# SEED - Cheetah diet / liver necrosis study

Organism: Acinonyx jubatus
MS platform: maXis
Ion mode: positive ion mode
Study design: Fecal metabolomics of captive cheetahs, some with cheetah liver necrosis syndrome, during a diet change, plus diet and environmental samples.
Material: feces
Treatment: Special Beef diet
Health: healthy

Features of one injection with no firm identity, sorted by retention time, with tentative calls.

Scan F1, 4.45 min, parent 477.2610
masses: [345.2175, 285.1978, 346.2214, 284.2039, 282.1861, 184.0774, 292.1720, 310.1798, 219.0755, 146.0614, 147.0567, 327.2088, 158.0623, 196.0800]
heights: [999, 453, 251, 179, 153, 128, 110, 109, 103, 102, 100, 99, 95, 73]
ann: ["C20H29N2O3+", "C18H25N2O+", null, null, "C19H24NO+", "C12H10NO+", null, "C20H24NO2+", null, "C9H8NO+", "C8H7N2O+", "C20H27N2O2+", null, null]
Identity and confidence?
C25H37N2O7+; most likely C25H36N2O7 as [M+H]+. No structure assigned.

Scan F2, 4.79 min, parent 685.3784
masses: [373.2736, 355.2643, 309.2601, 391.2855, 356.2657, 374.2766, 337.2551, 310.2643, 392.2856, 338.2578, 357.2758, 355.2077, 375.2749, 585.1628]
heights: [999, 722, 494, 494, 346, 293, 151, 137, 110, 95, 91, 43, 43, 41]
ann: ["C24H37O3+", "C24H35O2+", "C23H33+", "C24H39O4+", null, null, "C24H33O+", null, null, null, null, "C26H27O+", "C20H39O6+", null]
What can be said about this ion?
Ion formula probably C35H57O13+.

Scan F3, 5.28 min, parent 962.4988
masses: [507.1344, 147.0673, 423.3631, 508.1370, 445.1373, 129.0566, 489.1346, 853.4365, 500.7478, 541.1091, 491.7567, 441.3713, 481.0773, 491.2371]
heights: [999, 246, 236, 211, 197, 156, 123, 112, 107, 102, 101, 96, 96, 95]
ann: ["C20H27O15+", null, "C30H47O+", null, "C19H25O12+", null, null, "C39H67NO19+•", null, null, null, null, "C24H17O11+", null]
Which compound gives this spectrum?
Ion formula probably C46H76NO20+.

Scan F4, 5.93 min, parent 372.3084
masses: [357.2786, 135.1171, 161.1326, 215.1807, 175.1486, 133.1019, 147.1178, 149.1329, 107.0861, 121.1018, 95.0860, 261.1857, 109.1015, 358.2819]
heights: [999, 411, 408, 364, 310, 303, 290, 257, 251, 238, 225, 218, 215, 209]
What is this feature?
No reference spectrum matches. No confident formula. By mass alone: 161.1326 C12H17+, 149.1329 C11H17+, 147.1178 C11H15+, 135.1171 C10H15+, 133.1019 C10H13+, 121.1018 C9H13+, 109.1015 C8H13+, 107.0861 C8H11+, 95.0860 C7H11+.

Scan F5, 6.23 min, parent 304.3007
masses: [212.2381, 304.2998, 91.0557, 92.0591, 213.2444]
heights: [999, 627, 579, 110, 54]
ann: ["C14H30N+", "C21H38N+ precursor", null, null, null]
Identity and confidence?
[M]+ of C21H38N; probably Benzododecinium, CCCCCCCCCCCC[N+](C)(C)Cc1ccccc1 or a near isomer. A better scan would help confirm this.
Structure candidates for C21H38N [M]+, most likely first: Benzododecinium, CCCCCCCCCCCC[N+](C)(C)Cc1ccccc1: 90% | not listed: 10%
